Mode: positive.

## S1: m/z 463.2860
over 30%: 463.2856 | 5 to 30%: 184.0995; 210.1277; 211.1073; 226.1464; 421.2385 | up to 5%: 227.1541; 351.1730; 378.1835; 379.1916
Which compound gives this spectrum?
Best ion formula, uncertain: C31H35N4+. (p = 0.65). Retention 5.9 min.
Peaks: 184.0995 C12H12N2+•; 210.1277 C15H16N+; 226.1464 C15H18N2+•; 227.1541 C15H19N2+; 351.1730 C24H21N3+•; 378.1835 C25H22N4+•; 379.1916 C25H23N4+ (C6H12 lost); 421.2385 C28H29N4+ (C3H6 lost); 463.2856 C31H35N4+ (precursor)

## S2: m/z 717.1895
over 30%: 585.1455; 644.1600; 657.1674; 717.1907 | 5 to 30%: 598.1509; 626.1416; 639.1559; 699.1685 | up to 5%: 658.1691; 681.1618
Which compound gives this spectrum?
Precursor loses C2H4O2 to 657.1674, C5H8O4 to 585.1455. Ranked ion formulas (unconfirmed): C34H34N2NaO14+ 0.12. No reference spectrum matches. Retention 6.2 min.

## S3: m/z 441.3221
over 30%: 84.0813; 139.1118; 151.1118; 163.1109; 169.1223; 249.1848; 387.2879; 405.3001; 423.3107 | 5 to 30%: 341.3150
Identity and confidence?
Precursor loses H2O to 423.3107, 2 H2O to 405.3001. Ranked ion formulas (unconfirmed): C26H41N4O2+ 0.85. The first would be C26H40N4O2 as [M+H]+. Under C26H41N4O2+: main product ions: 423.3107 C26H39N4O+, 405.3001 C26H37N4+, 249.1848 C16H25O2+, 169.1223 C10H17O2+, 163.1109 C11H15O+, 151.1118 C10H15O+, 139.1118 C9H15O+, 84.0813 C5H10N+. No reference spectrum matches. Retention 6.2 min.

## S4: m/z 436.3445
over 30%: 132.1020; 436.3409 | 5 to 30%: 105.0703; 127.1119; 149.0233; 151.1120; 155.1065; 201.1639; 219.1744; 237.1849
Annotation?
Best ion formula, uncertain: C26H46NO4+. A better scan would help confirm this. (p = 0.60). Retention 6.3 min.
Peaks: 105.0703 C8H9+; 127.1119 C8H15O+; 149.0233 C8H5O3+; 151.1120 C10H15O+; 155.1065 C9H15O2+; 201.1639 C15H21+; 219.1744 C15H23O+; 237.1849 C15H25O2+ (C11H21NO2 lost); 436.3409 C26H46NO4+ (precursor)

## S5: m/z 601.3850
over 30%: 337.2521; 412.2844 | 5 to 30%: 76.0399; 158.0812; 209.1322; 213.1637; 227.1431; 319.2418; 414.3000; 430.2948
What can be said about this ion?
Best ion formula, uncertain: C34H53N2O7+. (p = 0.76). Retention 6.5 min.
Peaks: 76.0399 C2H6NO2+; 158.0812 C7H12NO3+; 209.1322 C16H17+; 213.1637 C16H21+; 227.1431 C16H19O+; 319.2418 C24H31+; 337.2521 C24H33O+; 412.2844 C26H38NO3+ (C8H15NO4 lost); 414.3000 C26H40NO3+ (C8H13NO4 lost); 430.2948 C26H40NO4+ (C8H13NO3 lost)

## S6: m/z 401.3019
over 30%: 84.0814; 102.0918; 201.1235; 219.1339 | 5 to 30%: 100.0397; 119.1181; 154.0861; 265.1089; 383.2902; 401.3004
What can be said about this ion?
Precursor loses H2O to 383.2902. Ranked ion formulas (unconfirmed): C21H41N2O5+ 0.85. The first would be C21H40N2O5 as [M+H]+. Under C21H41N2O5+: main product ions: 383.2902 C21H39N2O4+, 219.1339 C9H19N2O4+, 201.1235 C9H17N2O3+, 154.0861 C8H12NO2+, 119.1181 C5H15N2O+, 102.0918 C5H12NO+, 100.0397 C4H6NO2+, 84.0814 C5H10N+. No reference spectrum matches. Retention 6.5 min.

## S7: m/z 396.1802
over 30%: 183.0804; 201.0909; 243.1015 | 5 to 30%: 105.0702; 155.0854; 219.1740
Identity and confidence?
Best ion formula, uncertain: C23H26NO5+. (p = 0.82). Retention 6.6 min.
Peaks: 105.0702 C8H9+; 155.0854 C12H11+; 183.0804 C13H11O+; 201.0909 C13H13O2+ (C10H13NO3 lost); 243.1015 C15H15O3+ (C8H11NO2 lost)

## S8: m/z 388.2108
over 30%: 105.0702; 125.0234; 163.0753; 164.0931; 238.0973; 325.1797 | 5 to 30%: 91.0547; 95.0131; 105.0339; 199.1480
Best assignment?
The ion is C22H30NO5+. A better scan would help confirm this. (p = 0.92). Retention 6.7 min.
Peaks: 91.0547 C7H7+; 95.0131 C5H3O2+; 105.0339 C7H5O+; 105.0702 C8H9+; 125.0234 C6H5O3+; 163.0753 C10H11O2+; 199.1480 C15H19+ (C7H11NO5 lost); 325.1797 C21H25O3+ (CH5NO2 lost)

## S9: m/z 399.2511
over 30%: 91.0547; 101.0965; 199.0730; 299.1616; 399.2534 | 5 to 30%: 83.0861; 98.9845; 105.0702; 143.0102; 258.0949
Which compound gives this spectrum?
Likely Tri(butoxyethyl)phosphate, CCCCOCCOP(=O)(OCCOCCCC)OCCOCCCC (C18H39O7P, [M+H]+). Likely class: Organic phosphoric acids and derivatives. (p = 0.90). Retention 6.7 min.
Peaks: 83.0861 C6H11+; 91.0547 C7H7+; 98.9845 H4O4P+; 101.0965 C6H13O+ (*CCOCCCC); 105.0702 C8H9+; 143.0102 C2H8O5P+; 199.0730 C6H16O5P+; 299.1616 C12H28O6P+ (*OP(=O)(OCCOCCCC)OCCOCCCC); 399.2534 C18H40O7P+ (precursor)
Chance of each structure for C18H39O7P [M+H]+: Tri(butoxyethyl)phosphate, CCCCOCCOP(=O)(OCCOCCCC)OCCOCCCC, p=0.90; something else, p=0.10

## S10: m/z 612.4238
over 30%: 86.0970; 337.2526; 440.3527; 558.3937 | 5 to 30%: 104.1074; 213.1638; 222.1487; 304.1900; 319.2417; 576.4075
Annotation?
Likely formula C37H57NO6 ([M+H]+, ion C37H58NO6+). (p = 0.81). Retention 6.6 min.
Peaks: 86.0970 C5H12N+; 104.1074 C5H14NO+; 213.1638 C16H21+; 222.1487 C13H20NO2+; 304.1900 C18H26NO3+; 319.2417 C24H31+; 337.2526 C24H33O+; 440.3527 C29H46NO2+ (C8H12O4 lost); 558.3937 C37H52NO3+ (3 H2O lost); 576.4075 C37H54NO4+ (2 H2O lost)

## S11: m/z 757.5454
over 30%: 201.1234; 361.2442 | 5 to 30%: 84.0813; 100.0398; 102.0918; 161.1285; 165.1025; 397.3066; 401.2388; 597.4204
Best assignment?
Small ions: 165.1025 C9H13N2O+, 161.1285 C7H17N2O2+, 102.0918 C5H12NO+, 100.0398 C4H6NO2+, 84.0813 C5H10N+. No formula scored well. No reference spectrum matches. Retention 6.4 min.

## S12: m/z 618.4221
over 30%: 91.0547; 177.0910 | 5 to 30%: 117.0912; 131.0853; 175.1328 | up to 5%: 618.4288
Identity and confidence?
Ranked ion formulas (unconfirmed): C32H60NO10+ 0.66. The first would be C32H56O10 as [M+NH4]+. Under C32H60NO10+: fragment formulas: 177.0910 C11H13O2+, 175.1328 C9H19O3+, 131.0853 C10H11+, 117.0912 C6H13O2+, 91.0547 C7H7+. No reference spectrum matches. Retention 6.7 min.

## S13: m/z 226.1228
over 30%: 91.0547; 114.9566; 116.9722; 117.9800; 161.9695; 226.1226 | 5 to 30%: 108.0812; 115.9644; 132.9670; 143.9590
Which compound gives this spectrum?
Likely formula C15H15NO ([M+H]+, ion C15H16NO+). Much of the strong signal is not assigned to this ion. Retention 6.2 min.

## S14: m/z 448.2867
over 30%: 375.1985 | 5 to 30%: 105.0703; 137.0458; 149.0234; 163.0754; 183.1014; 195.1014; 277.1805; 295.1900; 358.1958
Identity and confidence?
Small ions: 105.0703 C8H9+. No formula scored well. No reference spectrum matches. Retention 6.5 min.

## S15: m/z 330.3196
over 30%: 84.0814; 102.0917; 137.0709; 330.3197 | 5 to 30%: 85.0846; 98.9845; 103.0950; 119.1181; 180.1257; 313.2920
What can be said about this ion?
Precursor loses NH3 to 313.2920. Small ions: 119.1181 C5H15N2O+, 102.0917 C5H12NO+, 84.0814 C5H10N+. No formula scored well. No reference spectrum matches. Retention 5.9 min.

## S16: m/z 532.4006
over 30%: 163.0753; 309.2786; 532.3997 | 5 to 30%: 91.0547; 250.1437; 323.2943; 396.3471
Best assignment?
Ranked ion formulas (unconfirmed): C32H54NO5+ 0.86; C29H58NO5S+ 0.08. Under C32H54NO5+: main product ions: 396.3471 C24H46NO3+, 323.2943 C21H39O2+, 309.2786 C20H37O2+, 250.1437 C14H20NO3+, 163.0753 C10H11O2+, 91.0547 C7H7+. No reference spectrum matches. Retention 6.5 min.

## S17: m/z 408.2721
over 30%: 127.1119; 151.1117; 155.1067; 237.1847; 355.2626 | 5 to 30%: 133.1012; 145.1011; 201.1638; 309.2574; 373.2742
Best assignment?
Best ion formula, uncertain: C23H38NO5+. (p = 0.53). Retention 6.4 min.
Peaks: 127.1119 C8H15O+; 133.1012 C10H13+; 145.1011 C11H13+; 151.1117 C10H15O+; 155.1067 C9H15O2+; 201.1638 C15H21+; 237.1847 C15H25O2+ (C8H13NO3 lost)

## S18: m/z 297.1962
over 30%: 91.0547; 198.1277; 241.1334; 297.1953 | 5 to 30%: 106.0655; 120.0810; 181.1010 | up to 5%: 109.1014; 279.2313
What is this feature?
Likely 1,1-dibenzyl-3-tert-butylurea, CC(C)(C)NC(=O)N(Cc1ccccc1)Cc1ccccc1 (C19H24N2O, [M+H]+). (p = 0.78). Retention 6.6 min.
Peaks: 91.0547 C7H7+ benzyl/tropylium; 106.0655 C7H8N+ (C12H17NO lost); 109.1014 C8H13+ (C11H12N2O lost); 120.0810 C8H10N+ (C11H15NO lost); 181.1010 C14H13+ (C5H12N2O lost); 198.1277 C14H16N+ (*N(Cc1ccccc1)Cc1ccccc1); 241.1334 C15H17N2O+ (*NC(=O)N(Cc1ccccc1)Cc1ccccc1); 297.1953 C19H25N2O+ (precursor)
Chance of each structure for C19H24N2O [M+H]+: 1,1-dibenzyl-3-tert-butylurea, CC(C)(C)NC(=O)N(Cc1ccccc1)Cc1ccccc1, p=0.78; something else, p=0.22

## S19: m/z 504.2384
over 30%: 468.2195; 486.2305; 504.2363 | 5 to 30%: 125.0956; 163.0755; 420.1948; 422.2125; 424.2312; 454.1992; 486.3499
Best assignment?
Ranked ion formulas (unconfirmed): C18H38N3O13+ 0.48. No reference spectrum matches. Retention 6.2 min.

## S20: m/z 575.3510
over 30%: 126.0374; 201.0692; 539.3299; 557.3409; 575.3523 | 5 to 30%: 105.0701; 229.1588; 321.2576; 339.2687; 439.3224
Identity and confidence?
Likely formula C32H50N2O5S ([M+H]+, ion C32H51N2O5S+). (p = 0.76). Retention 6.4 min.
Peaks: 105.0701 C8H9+; 126.0374 C6H8NS+; 229.1588 C16H21O+; 339.2687 C24H35O+; 539.3299 C32H47N2O3S+ (2 H2O lost); 557.3409 C32H49N2O4S+ (H2O lost); 575.3523 C32H51N2O5S+ (precursor)
Chance of each structure for C32H50N2O5S [M+H]+: Cc1ncsc1CCOC(=O)CNC(=O)CCC(C)C1CCC2C3CCC4CC(O)CCC4(C)C3CC(O)C12C (in silico), p=0.14; CC(CCC(=O)NCCc1ccc(S(N)(=O)=O)cc1)C1CCC2C3CCC4CC(O)CCC4(C)C3CC(O)C12C, p=0.11; COC(=O)c1nc(NC(=O)CCC(C)C2CCC3C4CCC5CC(O)CCC5(C)C4CC(O)C23C)sc1C(C)C, p=0.04; CC(CCC(=O)NCCc1ccc(S(N)(=O)=O)cc1)C1CCC2C3C(O)CC4CC(O)CCC4(C)C3CCC12C, p=0.03; something else, p=0.68

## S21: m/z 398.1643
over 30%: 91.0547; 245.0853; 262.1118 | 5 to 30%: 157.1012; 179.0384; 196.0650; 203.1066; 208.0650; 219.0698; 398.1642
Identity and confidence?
Small ions: 157.1012 C12H13+, 91.0547 C7H7+. No formula scored well. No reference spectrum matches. Retention 6.5 min.

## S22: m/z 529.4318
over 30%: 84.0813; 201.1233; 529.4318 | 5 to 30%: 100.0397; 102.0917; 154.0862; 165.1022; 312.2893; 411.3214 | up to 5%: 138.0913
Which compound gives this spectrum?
Small ions: 102.0917 C5H12NO+, 100.0397 C4H6NO2+, 84.0813 C5H10N+. Ranked ion formulas (unconfirmed): C28H57N4O5+ 0.28. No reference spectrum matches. Retention 5.9 min.

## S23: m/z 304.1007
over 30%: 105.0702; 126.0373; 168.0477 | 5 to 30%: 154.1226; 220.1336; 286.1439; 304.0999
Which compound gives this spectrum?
Ranked ion formulas (unconfirmed): C16H18NO3S+ 0.68. The first would be C16H17NO3S as [M+H]+. Under C16H18NO3S+: assigned ions: 168.0477 C8H10NOS+, 126.0373 C6H8NS+, 105.0702 C8H9+. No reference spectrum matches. Retention 6.4 min.

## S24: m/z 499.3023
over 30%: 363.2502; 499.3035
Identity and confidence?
Best ion formula, uncertain: C28H44NaO6+. (p = 0.74). Retention 6.3 min.
Peaks: 363.2502 C20H36NaO4+ (C8H8O2 lost); 499.3035 C28H44NaO6+ (precursor)

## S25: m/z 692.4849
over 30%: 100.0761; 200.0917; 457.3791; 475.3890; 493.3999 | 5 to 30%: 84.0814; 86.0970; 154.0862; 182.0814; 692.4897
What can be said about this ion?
Small ions: 100.0761 C5H10NO+, 86.0970 C5H12N+, 84.0814 C5H10N+. Ranked ion formulas (unconfirmed): C38H66N3O8+ 0.12. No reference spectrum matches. Retention 6.1 min.

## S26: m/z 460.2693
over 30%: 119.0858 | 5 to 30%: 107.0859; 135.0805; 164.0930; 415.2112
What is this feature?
Ranked ion formulas (unconfirmed): C26H38NO6+ 0.80. Under C26H38NO6+: peaks explained: 415.2112 C24H31O6+, 135.0805 C9H11O+, 119.0858 C9H11+, 107.0859 C8H11+. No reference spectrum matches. Retention 6.4 min.

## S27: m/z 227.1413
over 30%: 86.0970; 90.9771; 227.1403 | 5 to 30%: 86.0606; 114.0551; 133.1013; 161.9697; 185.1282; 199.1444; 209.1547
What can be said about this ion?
Small ions: 133.1013 C10H13+, 86.0970 C5H12N+, 86.0606 C4H8NO+. No formula scored well. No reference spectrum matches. Retention 5.9 min.

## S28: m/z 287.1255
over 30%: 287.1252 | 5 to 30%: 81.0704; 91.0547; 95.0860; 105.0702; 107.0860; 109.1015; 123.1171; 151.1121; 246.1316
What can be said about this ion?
Small ions: 151.1121 C10H15O+, 123.1171 C9H15+, 109.1015 C8H13+, 107.0860 C8H11+, 105.0702 C8H9+, 95.0860 C7H11+, 91.0547 C7H7+, 81.0704 C6H9+. No formula scored well. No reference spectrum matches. Retention 6.1 min.

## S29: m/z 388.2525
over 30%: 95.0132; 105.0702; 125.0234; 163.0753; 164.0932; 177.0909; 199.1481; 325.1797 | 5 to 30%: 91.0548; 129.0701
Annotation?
Small ions: 129.0701 C10H9+, 125.0234 C6H5O3+, 105.0702 C8H9+, 95.0132 C5H3O2+, 91.0548 C7H7+. No formula scored well. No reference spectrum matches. Retention 6.7 min.

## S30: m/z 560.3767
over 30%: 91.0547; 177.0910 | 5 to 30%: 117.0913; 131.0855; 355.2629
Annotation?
Small ions: 131.0855 C10H11+, 117.0913 C6H13O2+, 91.0547 C7H7+. Ranked ion formulas (unconfirmed): C33H54NO4S+ 0.16. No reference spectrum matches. Retention 6.6 min.

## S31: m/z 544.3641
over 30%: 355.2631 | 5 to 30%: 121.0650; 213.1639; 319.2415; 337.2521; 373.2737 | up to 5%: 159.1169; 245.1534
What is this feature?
Best ion formula, uncertain: C32H50NO6+. (p = 0.53). Retention 6.5 min.
Peaks: 121.0650 C8H9O+; 159.1169 C12H15+; 213.1639 C16H21+; 245.1534 C16H21O2+; 319.2415 C24H31+; 337.2521 C24H33O+; 355.2631 C24H35O2+ (C8H15NO4 lost); 373.2737 C24H37O3+ (C8H13NO3 lost)

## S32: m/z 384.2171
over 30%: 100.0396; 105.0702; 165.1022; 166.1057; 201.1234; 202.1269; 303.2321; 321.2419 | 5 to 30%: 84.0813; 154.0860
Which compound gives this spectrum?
Best ion formula, uncertain: C23H30NO4+. Much of the strong signal is not assigned to this ion. Retention 6.7 min.

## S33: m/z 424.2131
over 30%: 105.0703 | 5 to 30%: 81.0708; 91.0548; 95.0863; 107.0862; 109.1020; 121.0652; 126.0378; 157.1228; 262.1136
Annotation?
Best ion formula, uncertain: C25H30NO5+. A better scan would help confirm this. (p = 0.73). Retention 6.6 min.
Peaks: 81.0708 C6H9+; 91.0548 C7H7+; 95.0863 C7H11+; 105.0703 C8H9+; 107.0862 C8H11+; 109.1020 C8H13+; 121.0652 C8H9O+; 157.1228 C9H17O2+

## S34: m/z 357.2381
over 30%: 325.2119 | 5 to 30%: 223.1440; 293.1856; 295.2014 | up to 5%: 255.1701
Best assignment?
Likely formula C18H32N2O5 ([M+H]+, ion C18H33N2O5+). (p = 0.88). Retention 6.5 min.
Peaks: 223.1440 C12H19N2O2+ (C6H14O3 lost); 255.1701 C13H23N2O3+ (C5H10O2 lost); 293.1856 C16H25N2O3+ (C2H8O2 lost); 295.2014 C16H27N2O3+ (C2H6O2 lost); 325.2119 C17H29N2O4+ (CH4O lost)

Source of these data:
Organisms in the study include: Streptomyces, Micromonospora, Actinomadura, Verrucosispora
Acquired on: Q Exactive
Study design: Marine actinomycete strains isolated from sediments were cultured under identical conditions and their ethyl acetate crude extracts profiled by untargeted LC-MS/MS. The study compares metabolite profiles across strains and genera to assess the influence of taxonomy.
Method: Q Exactive, C18, positive mode
Strain: PTE-030
Medium: medium A1
Time: 7 days
Extract: ethyl acetate
Material: bacterial culture crude extract
Project: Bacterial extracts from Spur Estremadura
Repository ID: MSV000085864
